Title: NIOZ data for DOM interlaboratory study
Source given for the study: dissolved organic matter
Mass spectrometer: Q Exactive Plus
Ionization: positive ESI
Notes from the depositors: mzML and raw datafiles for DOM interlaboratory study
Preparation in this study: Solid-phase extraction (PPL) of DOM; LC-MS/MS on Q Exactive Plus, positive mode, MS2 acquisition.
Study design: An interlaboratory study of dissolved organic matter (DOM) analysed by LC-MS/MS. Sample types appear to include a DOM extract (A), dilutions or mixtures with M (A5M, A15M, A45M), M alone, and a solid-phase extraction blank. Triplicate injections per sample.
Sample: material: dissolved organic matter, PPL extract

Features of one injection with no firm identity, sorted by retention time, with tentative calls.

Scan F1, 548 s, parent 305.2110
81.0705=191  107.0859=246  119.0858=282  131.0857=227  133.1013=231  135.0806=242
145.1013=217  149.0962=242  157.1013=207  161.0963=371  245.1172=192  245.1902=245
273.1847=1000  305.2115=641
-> Ion formula C19H29O3+; adduct and structure open.
Peak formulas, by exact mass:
81.0705: C6H9+
107.0859: C8H11+
119.0858: C9H11+
131.0857: C10H11+
133.1013: C10H13+
135.0806: C9H11O+
145.1013: C11H13+
149.0962: C10H13O+
157.1013: C12H13+
161.0963: C11H13O+
245.1902: C17H25O+ (loss of C2H4O2)
305.2115: C19H29O3+ precursor
Possible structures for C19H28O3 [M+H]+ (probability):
CCC=CC=C1C(=O)C=CC1CCCCCCCC(=O)OC 0.12
not listed 0.88

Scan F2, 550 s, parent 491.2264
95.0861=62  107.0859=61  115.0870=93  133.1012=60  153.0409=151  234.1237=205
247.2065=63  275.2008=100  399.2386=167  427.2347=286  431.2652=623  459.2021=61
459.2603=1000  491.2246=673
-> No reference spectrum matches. Formula: undetermined. Low-mass fragments fit 133.1012 C10H13+, 115.0870 C5H11N2O+, 107.0859 C8H11+, 95.0861 C7H11+.

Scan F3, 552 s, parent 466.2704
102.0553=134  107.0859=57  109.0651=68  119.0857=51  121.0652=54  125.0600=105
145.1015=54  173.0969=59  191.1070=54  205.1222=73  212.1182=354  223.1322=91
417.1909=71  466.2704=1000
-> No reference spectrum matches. Tentative formulas, best first: C27H36N3O4+, score 0.74. If right, neutral C27H35N3O4, [M+H]+. Assuming C27H36N3O4+: fragments: 212.1182 C13H14N3+, 205.1222 C13H17O2+, 191.1070 C12H15O2+, 173.0969 C12H13O+, 145.1015 C11H13+, 125.0600 C7H9O2+, 121.0652 C8H9O+, 119.0857 C9H11+, 109.0651 C7H9O+, 107.0859 C8H11+, 102.0553 C4H8NO2+.

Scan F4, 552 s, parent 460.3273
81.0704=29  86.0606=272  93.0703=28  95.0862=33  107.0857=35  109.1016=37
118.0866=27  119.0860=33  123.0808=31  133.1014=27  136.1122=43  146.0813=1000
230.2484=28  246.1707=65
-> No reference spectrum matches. Tentative formulas, best first: C24H46NO7+, score 0.81. Low-mass fragments fit 146.0813 C6H12NO3+, 86.0606 C4H8NO+.

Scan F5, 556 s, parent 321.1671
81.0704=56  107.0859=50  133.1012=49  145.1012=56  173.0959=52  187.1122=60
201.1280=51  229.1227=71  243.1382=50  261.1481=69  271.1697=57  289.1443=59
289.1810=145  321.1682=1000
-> Ion formula C16H26NaO5+; adduct and structure open. Another ion of the same compound would help confirm this.
Peak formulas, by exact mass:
81.0704: C6H9+
107.0859: C8H11+
133.1012: C10H13+
145.1012: C11H13+
173.0959: C12H13O+
187.1122: C13H15O+
201.1280: C14H17O+
229.1227: C15H17O2+ (loss of CH9NaO3)
243.1382: C16H19O2+ (loss of H7NaO3)
321.1682: C16H26NaO5+ precursor

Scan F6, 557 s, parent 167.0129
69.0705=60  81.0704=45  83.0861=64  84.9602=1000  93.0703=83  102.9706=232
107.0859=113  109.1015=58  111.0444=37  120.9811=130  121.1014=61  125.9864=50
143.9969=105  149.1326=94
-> Reads as inorganic or metal-containing ion. This scan alone may not settle the call.

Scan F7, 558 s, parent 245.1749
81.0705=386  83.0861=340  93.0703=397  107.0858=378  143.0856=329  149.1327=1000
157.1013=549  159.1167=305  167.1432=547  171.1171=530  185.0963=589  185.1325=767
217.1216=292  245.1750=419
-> Tentatively 12-methoxy-12-oxododecanoic acid, COC(=O)CCCCCCCCCCC(=O)O or a related isomer (C13H24O4, [M+H]+).
Peak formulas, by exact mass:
81.0705: C6H9+
83.0861: C6H11+
93.0703: C7H9+
107.0858: C8H11+
143.0856: C11H11+
149.1327: C11H17+ (loss of C2H8O4)
157.1013: C12H13+ (loss of CH12O4)
159.1167: C12H15+ (loss of CH10O4)
167.1432: C11H19O+ (loss of C2H6O3)
245.1750: C13H25O4+ precursor
Possible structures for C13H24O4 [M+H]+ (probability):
12-methoxy-12-oxododecanoic acid, COC(=O)CCCCCCCCCCC(=O)O 0.35
Brassylic acid, O=C(O)CCCCCCCCCCCC(=O)O 0.11
not listed 0.54

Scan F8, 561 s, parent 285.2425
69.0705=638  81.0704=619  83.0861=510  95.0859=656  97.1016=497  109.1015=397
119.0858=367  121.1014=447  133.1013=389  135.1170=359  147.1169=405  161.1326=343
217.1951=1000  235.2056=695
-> Ion formula C17H33O3+; adduct and structure open.
Peak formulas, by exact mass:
69.0705: C5H9+
81.0704: C6H9+
83.0861: C6H11+
95.0859: C7H11+
97.1016: C7H13+
109.1015: C8H13+
119.0858: C9H11+
121.1014: C9H13+
133.1013: C10H13+
135.1170: C10H15+
147.1169: C11H15+
217.1951: C16H25+ (loss of CH8O3)
235.2056: C16H27O+ (loss of CH6O2)

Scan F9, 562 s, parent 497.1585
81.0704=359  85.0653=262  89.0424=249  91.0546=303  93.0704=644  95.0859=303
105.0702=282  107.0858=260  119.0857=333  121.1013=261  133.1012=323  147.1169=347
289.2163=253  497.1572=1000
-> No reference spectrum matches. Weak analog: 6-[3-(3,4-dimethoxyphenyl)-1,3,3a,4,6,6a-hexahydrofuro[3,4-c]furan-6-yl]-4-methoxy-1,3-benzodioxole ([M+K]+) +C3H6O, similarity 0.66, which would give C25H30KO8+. Tentative formulas, best first: C22H29N2O9S+, score 0.38. Low-mass fragments fit 147.1169 C11H15+, 133.1012 C10H13+, 121.1013 C9H13+, 119.0857 C9H11+, 107.0858 C8H11+, 105.0702 C8H9+, 95.0859 C7H11+, 93.0704 C7H9+, 91.0546 C7H7+, 85.0653 C5H9O+, 81.0704 C6H9+. Often a marker: 91.0546 (benzyl or tropylium); isomers are possible.

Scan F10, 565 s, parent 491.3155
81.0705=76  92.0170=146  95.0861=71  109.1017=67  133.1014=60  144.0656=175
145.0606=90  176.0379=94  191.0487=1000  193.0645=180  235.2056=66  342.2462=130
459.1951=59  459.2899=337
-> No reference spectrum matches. Tentative formulas, best first: C24H47N2O6S+, score 0.27. Precursor loses CH4O to 459.2899. Low-mass fragments fit 144.0656 C6H10NO3+, 133.1014 C10H13+, 109.1017 C8H13+, 95.0861 C7H11+, 81.0705 C6H9+.

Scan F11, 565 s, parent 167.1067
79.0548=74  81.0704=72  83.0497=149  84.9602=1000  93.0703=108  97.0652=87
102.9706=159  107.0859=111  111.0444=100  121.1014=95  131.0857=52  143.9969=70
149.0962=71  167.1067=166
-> Likely formula C10H14O2 ([M+H]+, ion C10H15O2+). Some main peaks are unassigned, so the spectrum may be mixed.

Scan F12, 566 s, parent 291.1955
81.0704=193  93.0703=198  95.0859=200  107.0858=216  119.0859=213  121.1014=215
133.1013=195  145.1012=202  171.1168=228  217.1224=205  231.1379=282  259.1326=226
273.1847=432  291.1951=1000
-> Ion formula C18H27O3+; adduct and structure open.
Peak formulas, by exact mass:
81.0704: C6H9+
93.0703: C7H9+
95.0859: C7H11+
107.0858: C8H11+
119.0859: C9H11+
121.1014: C9H13+
133.1013: C10H13+
145.1012: C11H13+
171.1168: C13H15+
217.1224: C14H17O2+ (loss of C4H10O)
231.1379: C15H19O2+ (loss of C3H8O)
291.1951: C18H27O3+ precursor

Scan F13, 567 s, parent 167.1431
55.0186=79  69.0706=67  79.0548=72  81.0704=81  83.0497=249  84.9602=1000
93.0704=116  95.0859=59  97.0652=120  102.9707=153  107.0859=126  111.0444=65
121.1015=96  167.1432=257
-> Likely formula C11H18O ([M+H]+, ion C11H19O+). Some main peaks are unassigned, so the spectrum may be mixed.

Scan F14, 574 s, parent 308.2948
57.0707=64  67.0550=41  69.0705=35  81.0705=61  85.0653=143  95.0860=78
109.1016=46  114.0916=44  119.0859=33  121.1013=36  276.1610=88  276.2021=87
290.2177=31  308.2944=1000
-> Ion formula probably C20H38NO+. This spectrum alone may not be enough to confirm it.
Peak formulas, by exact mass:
57.0707: C4H9+
67.0550: C5H7+
69.0705: C5H9+
81.0705: C6H9+
85.0653: C5H9O+
95.0860: C7H11+
109.1016: C8H13+
114.0916: C6H12NO+
119.0859: C9H11+
121.1013: C9H13+
308.2944: C20H38NO+ precursor

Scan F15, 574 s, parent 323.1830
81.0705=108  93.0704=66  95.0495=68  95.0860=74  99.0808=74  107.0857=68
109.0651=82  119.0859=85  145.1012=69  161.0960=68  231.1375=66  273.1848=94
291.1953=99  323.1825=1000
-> Likely formula C16H28O5 ([M+Na]+, ion C16H28NaO5+).
Peak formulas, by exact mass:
81.0705: C6H9+
93.0704: C7H9+
95.0495: C6H7O+
95.0860: C7H11+
99.0808: C6H11O+
107.0857: C8H11+
109.0651: C7H9O+
119.0859: C9H11+
145.1012: C11H13+
161.0960: C11H13O+
323.1825: C16H28NaO5+ precursor

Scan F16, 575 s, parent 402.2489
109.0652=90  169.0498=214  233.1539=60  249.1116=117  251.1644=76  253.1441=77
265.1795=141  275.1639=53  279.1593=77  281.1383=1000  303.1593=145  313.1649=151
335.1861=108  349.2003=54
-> Likely formula C20H32O7 ([M+NH4]+, ion C20H36NO7+). Some main peaks are unassigned, so the spectrum may be mixed.

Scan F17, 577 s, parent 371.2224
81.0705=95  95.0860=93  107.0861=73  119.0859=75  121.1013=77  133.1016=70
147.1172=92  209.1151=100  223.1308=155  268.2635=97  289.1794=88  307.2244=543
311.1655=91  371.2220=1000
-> Ion formula probably C23H31O4+.

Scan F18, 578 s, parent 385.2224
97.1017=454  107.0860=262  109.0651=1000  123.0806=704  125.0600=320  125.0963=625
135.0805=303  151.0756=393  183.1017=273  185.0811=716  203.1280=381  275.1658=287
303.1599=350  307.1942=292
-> Likely formula C20H32O7 ([M+H]+, ion C20H33O7+).
Peak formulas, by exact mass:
97.1017: C7H13+
107.0860: C8H11+
109.0651: C7H9O+
123.0806: C8H11O+
125.0600: C7H9O2+
125.0963: C8H13O+
135.0805: C9H11O+
151.0756: C9H11O2+
183.1017: C10H15O3+
185.0811: C9H13O4+
203.1280: C10H19O4+
275.1658: C17H23O3+
303.1599: C18H23O4+ (loss of C2H10O3)

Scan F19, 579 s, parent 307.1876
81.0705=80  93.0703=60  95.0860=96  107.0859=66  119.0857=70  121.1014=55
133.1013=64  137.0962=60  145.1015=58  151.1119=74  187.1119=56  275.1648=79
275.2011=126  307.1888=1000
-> Ion formula C16H28NaO4+; adduct and structure open. Another ion of the same compound would help confirm this.
Peak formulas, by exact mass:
81.0705: C6H9+
93.0703: C7H9+
95.0860: C7H11+
107.0859: C8H11+
119.0857: C9H11+
121.1014: C9H13+
133.1013: C10H13+
137.0962: C9H13O+
145.1015: C11H13+
151.1119: C10H15O+
187.1119: C13H15O+
307.1888: C16H28NaO4+ precursor

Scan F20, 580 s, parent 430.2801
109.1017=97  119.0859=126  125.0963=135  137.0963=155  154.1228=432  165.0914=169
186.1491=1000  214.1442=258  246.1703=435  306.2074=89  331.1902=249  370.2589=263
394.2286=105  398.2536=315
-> Likely formula C22H39NO7 ([M+H]+, ion C22H40NO7+).
Peak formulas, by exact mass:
109.1017: C8H13+
119.0859: C9H11+
125.0963: C8H13O+
137.0963: C9H13O+
154.1228: C9H16NO+
165.0914: C10H13O2+
186.1491: C10H20NO2+
214.1442: C11H20NO3+
246.1703: C12H24NO4+
370.2589: C20H36NO5+ (loss of C2H4O2)

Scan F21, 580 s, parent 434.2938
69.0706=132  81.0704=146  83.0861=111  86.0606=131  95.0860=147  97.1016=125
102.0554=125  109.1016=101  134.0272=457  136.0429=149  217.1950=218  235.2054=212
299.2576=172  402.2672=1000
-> Likely formula C22H43NO5S ([M+H]+, ion C22H44NO5S+). Likely class: Carboxylic acids and derivatives.
Peak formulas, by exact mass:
69.0706: C5H9+
81.0704: C6H9+
83.0861: C6H11+
86.0606: C4H8NO+
95.0860: C7H11+
97.1016: C7H13+
102.0554: C4H8NO2+
109.1016: C8H13+
134.0272: C4H8NO2S+
136.0429: C4H10NO2S+
217.1950: C16H25+
235.2054: C16H27O+

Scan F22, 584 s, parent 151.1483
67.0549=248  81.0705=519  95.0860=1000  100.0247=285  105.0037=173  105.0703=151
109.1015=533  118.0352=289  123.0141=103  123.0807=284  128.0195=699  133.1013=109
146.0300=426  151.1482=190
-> Ion formula C11H19+; adduct and structure open.

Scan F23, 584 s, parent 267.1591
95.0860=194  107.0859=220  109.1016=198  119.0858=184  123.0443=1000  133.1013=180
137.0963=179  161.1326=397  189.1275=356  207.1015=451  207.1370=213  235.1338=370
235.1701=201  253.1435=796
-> Likely formula C15H22O4 ([M+H]+, ion C15H23O4+).
Peak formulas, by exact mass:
95.0860: C7H11+
107.0859: C8H11+
109.1016: C8H13+
119.0858: C9H11+
123.0443: C7H7O2+
133.1013: C10H13+
137.0963: C9H13O+
161.1326: C12H17+
189.1275: C13H17O+ (loss of C2H6O3)
207.1015: C12H15O3+ (loss of C3H8O)
235.1338: C14H19O3+ (loss of CH4O)
253.1435: C14H21O4+ (loss of CH2)

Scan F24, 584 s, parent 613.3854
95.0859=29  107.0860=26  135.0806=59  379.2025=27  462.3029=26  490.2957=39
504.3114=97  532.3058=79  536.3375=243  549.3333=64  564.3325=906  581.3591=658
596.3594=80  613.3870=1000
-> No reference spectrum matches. Tentative formulas, best first: C35H53N2O7+, score 0.79. If right, neutral C35H49NO7, [M+NH4]+. Assuming C35H53N2O7+: peaks explained: 596.3594 C35H50NO7+, 581.3591 C34H49N2O6+, 564.3325 C34H46NO6+, 549.3333 C33H45N2O5+, 536.3375 C33H46NO5+, 532.3058 C33H42NO5+, 504.3114 C32H42NO4+, 135.0806 C9H11O+.

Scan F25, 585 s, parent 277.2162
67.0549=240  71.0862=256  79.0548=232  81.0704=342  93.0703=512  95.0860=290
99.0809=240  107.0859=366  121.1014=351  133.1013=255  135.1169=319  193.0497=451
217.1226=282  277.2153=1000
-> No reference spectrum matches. Formula: undetermined. Low-mass fragments fit 135.1169 C10H15+, 133.1013 C10H13+, 121.1014 C9H13+, 107.0859 C8H11+, 99.0809 C6H11O+, 95.0860 C7H11+, 93.0703 C7H9+, 81.0704 C6H9+, 79.0548 C6H7+, 71.0862 C5H11+, 67.0549 C5H7+.

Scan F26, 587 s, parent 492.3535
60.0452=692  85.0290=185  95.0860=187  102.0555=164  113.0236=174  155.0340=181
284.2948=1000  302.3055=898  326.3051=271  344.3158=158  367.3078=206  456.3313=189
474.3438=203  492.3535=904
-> Likely formula C25H49NO8 ([M+H]+, ion C25H50NO8+).
Peak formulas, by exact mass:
60.0452: C2H6NO+
85.0290: C4H5O2+
95.0860: C7H11+
102.0555: C4H8NO2+
113.0236: C5H5O3+
155.0340: C7H7O4+
284.2948: C18H38NO+
302.3055: C18H40NO2+
474.3438: C25H48NO7+ (loss of H2O)
492.3535: C25H50NO8+ precursor

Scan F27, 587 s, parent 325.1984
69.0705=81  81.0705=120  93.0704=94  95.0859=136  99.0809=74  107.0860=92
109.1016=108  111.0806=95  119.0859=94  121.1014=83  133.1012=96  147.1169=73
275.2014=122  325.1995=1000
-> Ion formula probably C16H30NaO5+. This spectrum alone may not be enough to confirm it.
Peak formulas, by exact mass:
69.0705: C5H9+
81.0705: C6H9+
93.0704: C7H9+
95.0859: C7H11+
99.0809: C6H11O+
107.0860: C8H11+
109.1016: C8H13+
111.0806: C7H11O+
119.0859: C9H11+
121.1014: C9H13+
133.1012: C10H13+
147.1169: C11H15+
325.1995: C16H30NaO5+ precursor

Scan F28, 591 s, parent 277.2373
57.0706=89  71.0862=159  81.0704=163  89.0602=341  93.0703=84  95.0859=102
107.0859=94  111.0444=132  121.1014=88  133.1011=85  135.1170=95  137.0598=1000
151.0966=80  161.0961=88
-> Likely formula C15H32O4 ([M+H]+, ion C15H33O4+).

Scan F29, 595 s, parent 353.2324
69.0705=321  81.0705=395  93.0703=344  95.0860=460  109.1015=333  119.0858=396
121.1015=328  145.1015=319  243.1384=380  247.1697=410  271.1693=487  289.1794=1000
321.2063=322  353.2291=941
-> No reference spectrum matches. Formula: undetermined. Precursor loses CH4O to 321.2063. Low-mass fragments fit 145.1015 C11H13+, 121.1015 C9H13+, 119.0858 C9H11+, 109.1015 C8H13+, 95.0860 C7H11+, 93.0703 C7H9+, 81.0705 C6H9+, 69.0705 C5H9+.
